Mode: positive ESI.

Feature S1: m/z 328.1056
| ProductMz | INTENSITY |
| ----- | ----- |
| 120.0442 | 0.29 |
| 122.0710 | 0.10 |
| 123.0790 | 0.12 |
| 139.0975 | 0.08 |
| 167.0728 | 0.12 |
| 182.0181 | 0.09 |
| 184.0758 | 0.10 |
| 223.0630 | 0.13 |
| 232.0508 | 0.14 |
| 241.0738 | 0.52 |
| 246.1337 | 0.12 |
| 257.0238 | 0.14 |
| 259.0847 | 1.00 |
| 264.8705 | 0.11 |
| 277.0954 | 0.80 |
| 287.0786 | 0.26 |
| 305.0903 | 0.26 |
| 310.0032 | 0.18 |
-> Low-mass fragments fit 139.0975 C6H11N4+, 122.0710 C6H8N3+. Observed at 1.8 min.

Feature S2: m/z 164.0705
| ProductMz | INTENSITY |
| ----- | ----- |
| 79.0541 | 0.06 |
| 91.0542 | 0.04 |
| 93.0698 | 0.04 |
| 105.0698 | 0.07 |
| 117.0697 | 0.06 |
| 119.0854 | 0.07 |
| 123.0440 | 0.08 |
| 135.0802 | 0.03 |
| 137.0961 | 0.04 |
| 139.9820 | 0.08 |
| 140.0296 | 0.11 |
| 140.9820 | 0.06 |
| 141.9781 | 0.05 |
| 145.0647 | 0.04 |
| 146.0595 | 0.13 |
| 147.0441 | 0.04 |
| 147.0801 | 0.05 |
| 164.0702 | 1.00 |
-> The ion is C9H10NO2+. Observed at 2.1 min.

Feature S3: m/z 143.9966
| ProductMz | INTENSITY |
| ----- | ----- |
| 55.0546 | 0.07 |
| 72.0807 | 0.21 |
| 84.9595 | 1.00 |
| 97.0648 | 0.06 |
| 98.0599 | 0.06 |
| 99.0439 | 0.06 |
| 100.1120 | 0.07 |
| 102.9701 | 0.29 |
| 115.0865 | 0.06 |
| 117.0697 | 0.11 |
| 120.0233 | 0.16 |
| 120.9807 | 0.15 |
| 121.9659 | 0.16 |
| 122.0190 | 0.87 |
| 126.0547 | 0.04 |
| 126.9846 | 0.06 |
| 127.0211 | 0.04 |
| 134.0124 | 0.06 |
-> Unassigned. Observed at 2.0 min.

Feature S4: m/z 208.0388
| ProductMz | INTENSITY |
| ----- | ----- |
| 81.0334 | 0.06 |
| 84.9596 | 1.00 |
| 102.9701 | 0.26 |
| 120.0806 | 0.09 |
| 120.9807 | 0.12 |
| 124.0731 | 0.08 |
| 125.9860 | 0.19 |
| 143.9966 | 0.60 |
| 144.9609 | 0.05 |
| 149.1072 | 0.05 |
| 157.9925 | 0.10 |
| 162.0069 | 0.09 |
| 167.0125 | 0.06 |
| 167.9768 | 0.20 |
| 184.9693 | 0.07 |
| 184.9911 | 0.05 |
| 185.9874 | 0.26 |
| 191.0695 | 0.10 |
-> Likely calcium adduct ion: CaC7H10N3O2+. Observed at 2.0 min.

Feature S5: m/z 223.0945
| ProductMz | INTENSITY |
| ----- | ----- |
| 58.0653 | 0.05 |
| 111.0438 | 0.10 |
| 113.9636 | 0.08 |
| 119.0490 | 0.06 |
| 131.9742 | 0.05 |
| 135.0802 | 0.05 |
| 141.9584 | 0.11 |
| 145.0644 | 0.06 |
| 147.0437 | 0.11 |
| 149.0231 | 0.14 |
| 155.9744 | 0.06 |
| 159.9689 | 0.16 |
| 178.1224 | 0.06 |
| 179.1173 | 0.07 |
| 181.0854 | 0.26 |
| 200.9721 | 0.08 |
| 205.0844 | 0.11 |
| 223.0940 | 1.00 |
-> Best ion formula, uncertain: C10H16NaO4+. A better scan would help confirm this. Observed at 2.0 min.

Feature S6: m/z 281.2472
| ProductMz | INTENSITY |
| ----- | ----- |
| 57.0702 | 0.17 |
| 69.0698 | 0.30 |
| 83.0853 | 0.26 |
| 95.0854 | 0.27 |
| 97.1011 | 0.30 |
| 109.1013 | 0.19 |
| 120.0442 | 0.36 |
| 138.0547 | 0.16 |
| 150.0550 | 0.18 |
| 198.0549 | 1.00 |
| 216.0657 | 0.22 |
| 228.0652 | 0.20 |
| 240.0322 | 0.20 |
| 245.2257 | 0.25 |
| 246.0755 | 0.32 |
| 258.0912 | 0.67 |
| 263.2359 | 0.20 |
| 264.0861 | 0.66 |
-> The ion is C18H33O2+. A better scan would help confirm this. Some main peaks are unassigned, so the spectrum may be mixed. Observed at 2.1 min.

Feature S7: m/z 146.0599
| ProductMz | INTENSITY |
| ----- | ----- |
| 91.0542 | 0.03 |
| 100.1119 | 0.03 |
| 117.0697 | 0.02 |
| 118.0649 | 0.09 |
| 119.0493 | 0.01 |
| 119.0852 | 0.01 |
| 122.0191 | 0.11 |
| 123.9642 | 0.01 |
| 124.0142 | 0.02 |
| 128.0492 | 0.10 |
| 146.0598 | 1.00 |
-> The ion is C9H8NO+. Observed at 2.1 min.
Peak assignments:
  m/z 146.0598 C9H8NO+ (precursor)
  m/z 128.0492 C9H6N+ (loss of H2O)
  m/z 119.0493 C8H7O+ (loss of HCN)
  m/z 118.0649 C8H8N+ (loss of CO)
  m/z 91.0542 C7H7+ (loss of C2HNO)

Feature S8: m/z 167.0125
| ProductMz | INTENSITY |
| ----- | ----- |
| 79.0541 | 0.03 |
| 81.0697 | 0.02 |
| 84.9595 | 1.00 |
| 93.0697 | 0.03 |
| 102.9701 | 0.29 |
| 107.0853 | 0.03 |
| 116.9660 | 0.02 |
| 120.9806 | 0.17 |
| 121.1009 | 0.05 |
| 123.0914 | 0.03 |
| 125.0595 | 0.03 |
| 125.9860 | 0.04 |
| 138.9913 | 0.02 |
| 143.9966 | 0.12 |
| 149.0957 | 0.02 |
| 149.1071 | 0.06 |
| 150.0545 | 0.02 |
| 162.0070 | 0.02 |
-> Reads as inorganic or metal-containing ion. Observed at 1.9 min.

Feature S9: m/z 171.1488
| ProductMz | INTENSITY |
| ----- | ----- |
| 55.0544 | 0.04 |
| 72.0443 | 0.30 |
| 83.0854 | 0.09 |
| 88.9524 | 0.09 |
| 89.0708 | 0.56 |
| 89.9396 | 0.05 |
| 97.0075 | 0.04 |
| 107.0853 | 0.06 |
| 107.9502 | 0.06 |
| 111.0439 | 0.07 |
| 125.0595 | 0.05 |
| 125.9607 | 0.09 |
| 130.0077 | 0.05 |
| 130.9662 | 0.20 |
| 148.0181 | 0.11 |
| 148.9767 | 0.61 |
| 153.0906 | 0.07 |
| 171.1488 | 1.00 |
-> Best ion formula, uncertain: C9H19N2O+. Observed at 1.9 min.

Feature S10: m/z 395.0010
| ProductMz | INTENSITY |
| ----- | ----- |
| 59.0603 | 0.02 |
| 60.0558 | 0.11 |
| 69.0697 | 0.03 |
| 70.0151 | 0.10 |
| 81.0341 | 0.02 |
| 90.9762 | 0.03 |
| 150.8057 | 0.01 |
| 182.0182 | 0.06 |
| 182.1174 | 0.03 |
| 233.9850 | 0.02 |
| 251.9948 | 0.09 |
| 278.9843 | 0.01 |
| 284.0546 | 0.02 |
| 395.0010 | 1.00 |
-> Low-mass fragments fit 69.0697 C5H9+, 59.0603 C2H7N2+. Observed at 1.9 min.

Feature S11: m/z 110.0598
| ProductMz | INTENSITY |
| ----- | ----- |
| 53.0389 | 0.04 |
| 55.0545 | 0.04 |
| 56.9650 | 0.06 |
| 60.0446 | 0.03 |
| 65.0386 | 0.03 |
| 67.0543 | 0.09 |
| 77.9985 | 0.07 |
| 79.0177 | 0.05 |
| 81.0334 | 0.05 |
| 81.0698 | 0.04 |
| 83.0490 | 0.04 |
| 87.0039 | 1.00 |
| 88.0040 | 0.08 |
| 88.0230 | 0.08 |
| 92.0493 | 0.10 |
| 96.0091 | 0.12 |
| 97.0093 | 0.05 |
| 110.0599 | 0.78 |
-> The ion is C6H8NO+. Some main peaks are unassigned, so the spectrum may be mixed. Observed at 1.8 min.

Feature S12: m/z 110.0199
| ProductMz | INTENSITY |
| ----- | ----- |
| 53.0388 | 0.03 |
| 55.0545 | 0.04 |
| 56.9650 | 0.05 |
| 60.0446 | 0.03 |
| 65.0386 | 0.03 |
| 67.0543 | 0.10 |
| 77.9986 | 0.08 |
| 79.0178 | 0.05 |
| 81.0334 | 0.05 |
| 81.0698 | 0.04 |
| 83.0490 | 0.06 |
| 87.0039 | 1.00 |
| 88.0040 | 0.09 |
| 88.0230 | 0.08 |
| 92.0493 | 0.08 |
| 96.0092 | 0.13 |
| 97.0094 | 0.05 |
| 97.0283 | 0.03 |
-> Not annotated. Observed at 1.8 min.

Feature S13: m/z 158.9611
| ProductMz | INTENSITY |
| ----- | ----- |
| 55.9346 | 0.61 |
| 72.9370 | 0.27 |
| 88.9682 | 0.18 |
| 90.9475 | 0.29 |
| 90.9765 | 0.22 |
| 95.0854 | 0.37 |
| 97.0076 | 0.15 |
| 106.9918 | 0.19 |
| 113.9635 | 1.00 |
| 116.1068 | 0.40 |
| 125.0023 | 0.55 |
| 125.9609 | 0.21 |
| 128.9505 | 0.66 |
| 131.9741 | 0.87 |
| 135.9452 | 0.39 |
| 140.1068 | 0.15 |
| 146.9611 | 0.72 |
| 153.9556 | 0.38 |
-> Reads as inorganic or metal-containing ion. Observed at 1.9 min.

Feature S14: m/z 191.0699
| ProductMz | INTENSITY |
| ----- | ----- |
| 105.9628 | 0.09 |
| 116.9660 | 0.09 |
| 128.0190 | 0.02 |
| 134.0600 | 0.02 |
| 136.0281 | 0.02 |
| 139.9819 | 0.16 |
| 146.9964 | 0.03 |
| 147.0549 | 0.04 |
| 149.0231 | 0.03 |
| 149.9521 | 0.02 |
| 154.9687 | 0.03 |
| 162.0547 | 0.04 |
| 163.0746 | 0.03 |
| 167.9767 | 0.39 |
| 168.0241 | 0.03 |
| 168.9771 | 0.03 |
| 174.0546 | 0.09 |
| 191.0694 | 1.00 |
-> Best ion formula, uncertain: C11H11O3+. A better scan would help confirm this. Observed at 2.0 min.

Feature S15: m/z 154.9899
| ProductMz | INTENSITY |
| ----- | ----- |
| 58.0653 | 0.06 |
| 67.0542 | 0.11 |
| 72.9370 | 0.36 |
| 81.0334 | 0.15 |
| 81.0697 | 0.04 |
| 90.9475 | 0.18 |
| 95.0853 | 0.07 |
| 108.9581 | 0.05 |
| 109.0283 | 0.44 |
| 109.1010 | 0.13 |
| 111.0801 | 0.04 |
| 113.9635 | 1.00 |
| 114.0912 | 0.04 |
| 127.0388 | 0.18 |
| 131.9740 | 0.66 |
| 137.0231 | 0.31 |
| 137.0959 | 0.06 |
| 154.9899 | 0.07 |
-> Likely iron adduct ion: FeC4H7N2O+. Observed at 2.0 min.

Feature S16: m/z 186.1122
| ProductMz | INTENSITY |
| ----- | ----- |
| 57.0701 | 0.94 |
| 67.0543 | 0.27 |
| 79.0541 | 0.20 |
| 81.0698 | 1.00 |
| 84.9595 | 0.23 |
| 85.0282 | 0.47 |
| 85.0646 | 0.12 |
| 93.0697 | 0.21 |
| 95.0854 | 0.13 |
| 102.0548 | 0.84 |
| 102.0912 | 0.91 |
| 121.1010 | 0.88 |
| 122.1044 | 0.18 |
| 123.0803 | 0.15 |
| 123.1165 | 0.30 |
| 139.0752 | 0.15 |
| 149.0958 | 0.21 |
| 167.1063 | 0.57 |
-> Ion C9H16NO3+, likely [M+H]+ of C9H15NO3; structure open. Observed at 2.0 min.
Peak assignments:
  m/z 139.0752 C8H11O2+ (loss of CH5NO)
  m/z 123.0803 C8H11O+ (loss of CH5NO2)
  m/z 102.0912 C5H12NO+ (loss of C4H4O2)
  m/z 102.0548 C4H8NO2+ (loss of C5H8O)
  m/z 95.0854 C7H11+ (loss of C2H5NO3)
  m/z 93.0697 C7H9+ (loss of C2H7NO3)
  m/z 85.0646 C5H9O+ (loss of C4H7NO2)
  m/z 85.0282 C4H5O2+ (loss of C5H11NO)
  m/z 81.0698 C6H9+ (loss of C3H7NO3)
  m/z 79.0541 C6H7+ (loss of C3H9NO3)
  m/z 67.0543 C5H7+ (loss of C4H9NO3)
  m/z 57.0701 C4H9+ (loss of C5H7NO3)
Chance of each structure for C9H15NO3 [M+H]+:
  0.07 CC(=O)CC(=O)NC(=O)CC(C)C (in silico)
  0.06 2-methyl-N-(3-oxobutanoyl)butanamide, CCC(C)C(=O)NC(=O)CC(C)=O
  0.04 N-(3-oxobutanoyl)pentanamide, CCCCC(=O)NC(=O)CC(C)=O
  0.83 something else

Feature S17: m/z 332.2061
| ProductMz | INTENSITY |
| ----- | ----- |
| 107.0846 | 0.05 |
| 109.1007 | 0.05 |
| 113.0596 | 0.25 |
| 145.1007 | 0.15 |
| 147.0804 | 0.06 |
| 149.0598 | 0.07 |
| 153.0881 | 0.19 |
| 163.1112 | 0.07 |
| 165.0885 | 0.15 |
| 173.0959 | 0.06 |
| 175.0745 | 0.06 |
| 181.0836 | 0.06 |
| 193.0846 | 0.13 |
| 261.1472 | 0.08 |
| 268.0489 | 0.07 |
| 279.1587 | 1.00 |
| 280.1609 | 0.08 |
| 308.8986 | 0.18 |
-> Best ion formula, uncertain: C16H30NO6+. Observed at 2.0 min.
Peak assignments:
  m/z 279.1587 C16H23O4+ (loss of 2 H2O + NH3)
  m/z 261.1472 C16H21O3+ (loss of H9NO3)
  m/z 175.0745 C11H11O2+ (loss of C5H19NO4)
  m/z 173.0959 C12H13O+ (loss of C4H17NO5)
  m/z 163.1112 C11H15O+ (loss of C5H15NO5)
  m/z 149.0598 C9H9O2+ (loss of C7H21NO4)
  m/z 147.0804 C10H11O+ (loss of C6H19NO5)
  m/z 145.1007 C11H13+ (loss of C5H17NO6)
  m/z 113.0596 C6H9O2+
  m/z 109.1007 C8H13+
  m/z 107.0846 C8H11+

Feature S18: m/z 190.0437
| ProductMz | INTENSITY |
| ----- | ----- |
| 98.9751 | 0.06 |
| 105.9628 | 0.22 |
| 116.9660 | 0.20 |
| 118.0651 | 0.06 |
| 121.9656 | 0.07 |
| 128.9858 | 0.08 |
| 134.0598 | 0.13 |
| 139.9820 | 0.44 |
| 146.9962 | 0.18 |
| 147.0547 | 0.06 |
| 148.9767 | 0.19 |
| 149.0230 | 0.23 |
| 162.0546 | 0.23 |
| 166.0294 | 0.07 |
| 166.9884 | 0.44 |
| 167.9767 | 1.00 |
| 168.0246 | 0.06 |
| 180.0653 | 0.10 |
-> Likely calcium adduct ion: CaC5H14N2OS+. Observed at 2.0 min.

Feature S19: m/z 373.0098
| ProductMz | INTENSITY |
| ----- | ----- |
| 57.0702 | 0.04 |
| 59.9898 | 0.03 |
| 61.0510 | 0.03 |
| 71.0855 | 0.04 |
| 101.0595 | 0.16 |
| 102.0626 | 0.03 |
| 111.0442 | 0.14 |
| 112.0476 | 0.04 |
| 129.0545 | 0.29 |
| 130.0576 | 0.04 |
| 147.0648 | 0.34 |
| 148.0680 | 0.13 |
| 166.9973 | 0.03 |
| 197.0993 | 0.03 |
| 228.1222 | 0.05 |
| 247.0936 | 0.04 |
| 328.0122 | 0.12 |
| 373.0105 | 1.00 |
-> Best ion formula, uncertain: C13H16Cl2KN2O4+. Another ion of the same compound would help confirm this. Observed at 1.8 min.
Peak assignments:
  m/z 373.0105 C13H16Cl2KN2O4+ (precursor)
  m/z 147.0648 C6H11O4+
  m/z 129.0545 C6H9O3+
  m/z 111.0442 C6H7O2+
  m/z 101.0595 C5H9O2+
  m/z 71.0855 C5H11+
  m/z 57.0702 C4H9+

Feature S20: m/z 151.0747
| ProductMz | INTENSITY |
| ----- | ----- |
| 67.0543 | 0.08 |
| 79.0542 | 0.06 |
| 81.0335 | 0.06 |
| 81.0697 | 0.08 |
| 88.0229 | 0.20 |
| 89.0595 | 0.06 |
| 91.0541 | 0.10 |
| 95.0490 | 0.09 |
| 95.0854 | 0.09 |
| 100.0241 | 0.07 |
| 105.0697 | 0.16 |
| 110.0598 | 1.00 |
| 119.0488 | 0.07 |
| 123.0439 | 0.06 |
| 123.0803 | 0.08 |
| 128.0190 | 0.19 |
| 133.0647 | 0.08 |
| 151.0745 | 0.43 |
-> The ion is C9H11O2+. Some main peaks are unassigned, so the spectrum may be mixed. Observed at 1.8 min.

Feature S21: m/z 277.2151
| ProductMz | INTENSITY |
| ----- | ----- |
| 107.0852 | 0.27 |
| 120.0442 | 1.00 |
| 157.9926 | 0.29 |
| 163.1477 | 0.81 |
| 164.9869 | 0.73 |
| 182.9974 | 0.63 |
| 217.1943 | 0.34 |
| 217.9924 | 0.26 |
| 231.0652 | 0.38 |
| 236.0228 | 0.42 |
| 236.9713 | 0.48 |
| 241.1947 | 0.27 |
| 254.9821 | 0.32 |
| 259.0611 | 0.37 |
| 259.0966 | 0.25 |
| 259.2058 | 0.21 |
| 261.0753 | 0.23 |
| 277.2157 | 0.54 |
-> Neutral losses: 2 H2O to 241.1947, C2H4O2 to 217.1943. Low-mass fragments fit 163.1477 C12H19+, 107.0852 C8H11+. Observed at 1.8 min.

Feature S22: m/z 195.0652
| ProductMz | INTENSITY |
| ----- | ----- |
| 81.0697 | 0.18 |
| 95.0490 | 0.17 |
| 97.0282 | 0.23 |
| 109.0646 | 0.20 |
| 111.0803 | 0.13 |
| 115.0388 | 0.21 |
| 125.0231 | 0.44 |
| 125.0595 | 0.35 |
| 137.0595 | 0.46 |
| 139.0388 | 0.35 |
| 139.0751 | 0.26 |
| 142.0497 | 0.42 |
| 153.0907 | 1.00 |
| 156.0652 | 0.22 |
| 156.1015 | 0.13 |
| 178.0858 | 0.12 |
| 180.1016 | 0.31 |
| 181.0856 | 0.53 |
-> Ion C10H11O4+, likely [M+H]+ of C10H10O4; structure open. Observed at 2.1 min.
Peak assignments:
  m/z 139.0751 C8H11O2+ (loss of C2O2)
  m/z 139.0388 C7H7O3+ (loss of C3H4O)
  m/z 137.0595 C8H9O2+ (loss of C2H2O2)
  m/z 125.0595 C7H9O2+ (loss of C3H2O2)
  m/z 125.0231 C6H5O3+ (loss of C4H6O)
  m/z 115.0388 C5H7O3+ (loss of C5H4O)
  m/z 111.0803 C7H11O+ (loss of C3O3)
  m/z 109.0646 C7H9O+ (loss of C3H2O3)
  m/z 97.0282 C5H5O2+ (loss of C5H6O2)
  m/z 95.0490 C6H7O+ (loss of C4H4O3)
  m/z 81.0697 C6H9+ (loss of C4H2O4)

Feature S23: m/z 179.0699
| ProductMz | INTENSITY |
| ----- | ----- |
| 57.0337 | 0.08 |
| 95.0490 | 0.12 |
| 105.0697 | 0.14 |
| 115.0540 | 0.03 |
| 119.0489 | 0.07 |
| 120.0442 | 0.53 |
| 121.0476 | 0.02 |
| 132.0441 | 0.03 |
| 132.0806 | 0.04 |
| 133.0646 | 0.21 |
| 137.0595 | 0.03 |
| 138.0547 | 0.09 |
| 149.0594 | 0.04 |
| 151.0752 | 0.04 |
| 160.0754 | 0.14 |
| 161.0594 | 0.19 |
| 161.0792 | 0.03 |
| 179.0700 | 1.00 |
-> Ion C10H11O3+, likely [M+H]+ of C10H10O3; structure open. Observed at 2.0 min.
Peak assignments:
  m/z 179.0700 C10H11O3+ (precursor)
  m/z 161.0594 C10H9O2+ (loss of H2O)
  m/z 151.0752 C9H11O2+ (loss of CO)
  m/z 149.0594 C9H9O2+ (loss of CH2O)
  m/z 137.0595 C8H9O2+ (loss of C2H2O)
  m/z 133.0646 C9H9O+ (loss of CH2O2)
  m/z 119.0489 C8H7O+ (loss of C2H4O2)
  m/z 115.0540 C9H7+ (loss of CH2O2 + H2O)
  m/z 105.0697 C8H9+ (loss of C2H2O3)
  m/z 95.0490 C6H7O+ (loss of C4H4O2)
  m/z 57.0337 C3H5O+ (loss of C7H6O2)

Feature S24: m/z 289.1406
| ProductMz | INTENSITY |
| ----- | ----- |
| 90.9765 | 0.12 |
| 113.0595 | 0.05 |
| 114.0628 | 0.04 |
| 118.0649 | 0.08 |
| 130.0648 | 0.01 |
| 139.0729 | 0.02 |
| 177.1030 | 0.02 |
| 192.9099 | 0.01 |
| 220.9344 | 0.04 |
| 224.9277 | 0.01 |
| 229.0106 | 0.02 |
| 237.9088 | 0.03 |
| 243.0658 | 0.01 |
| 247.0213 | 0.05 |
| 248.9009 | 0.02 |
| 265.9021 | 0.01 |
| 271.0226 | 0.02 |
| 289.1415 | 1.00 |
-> Best ion formula, uncertain: C15H22NaO4+. Another ion of the same compound would help confirm this. Observed at 1.9 min.

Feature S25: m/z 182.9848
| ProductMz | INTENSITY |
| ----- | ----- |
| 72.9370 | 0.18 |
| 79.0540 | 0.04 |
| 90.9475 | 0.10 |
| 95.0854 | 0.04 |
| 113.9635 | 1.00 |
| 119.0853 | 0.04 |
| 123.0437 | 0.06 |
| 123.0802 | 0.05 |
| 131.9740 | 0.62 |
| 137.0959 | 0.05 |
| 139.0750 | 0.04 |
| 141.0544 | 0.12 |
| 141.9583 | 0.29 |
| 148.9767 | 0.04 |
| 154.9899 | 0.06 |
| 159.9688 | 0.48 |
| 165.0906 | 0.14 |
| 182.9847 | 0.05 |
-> Likely iron adduct ion: FeC5H7N2O2+. A better scan would help confirm this. Observed at 1.8 min.

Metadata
Organism or sample type: Alternaria
Mass spectrometer: Q Exactive
Method: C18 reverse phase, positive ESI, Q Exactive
Material: fungal culture extract
Time: 3 weeks
Extract: ethyl acetate
Project: Chemical and Genetic Fungal Diversity
Keywords: LCMS, ALTERNARIA
